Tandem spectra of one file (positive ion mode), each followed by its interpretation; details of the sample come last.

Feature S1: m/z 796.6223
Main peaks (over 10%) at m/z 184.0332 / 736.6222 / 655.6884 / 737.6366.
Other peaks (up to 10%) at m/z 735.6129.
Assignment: Ion formula probably C46H87NO7P+. This scan alone may not settle the call. Much of the strong signal is not assigned to this ion. Retention 59.0 min.

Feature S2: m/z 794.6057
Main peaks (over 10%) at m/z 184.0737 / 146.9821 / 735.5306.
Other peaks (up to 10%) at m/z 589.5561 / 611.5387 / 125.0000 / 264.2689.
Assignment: Probably PC O-38:5, C46H84NO7P, as [M+H]+. This scan alone may not settle the call. Retention 59.0 min.
Assigned peaks: 184.0737 = C5H15NO4P+; 589.5561 = C39H73O3+; 611.5387 = C41H71O3+; 735.5306 = C43H76O7P+ (loss of C3H9N)

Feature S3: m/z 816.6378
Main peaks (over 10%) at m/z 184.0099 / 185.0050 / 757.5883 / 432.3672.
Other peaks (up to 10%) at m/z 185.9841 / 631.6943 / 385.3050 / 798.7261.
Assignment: Ion formula probably C46H89NO8P+. The selected precursor is its M+2 isotope peak. Retention 59.1 min.

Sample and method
Species: Homo sapiens
Instrument: LTQ Orbitrap Velos
Material: Calu-3 2B4 cells
Treatment: MERS-CoV delta16 mutant infection
Time: 24 hours
Method: lipidomics, positive mode
Data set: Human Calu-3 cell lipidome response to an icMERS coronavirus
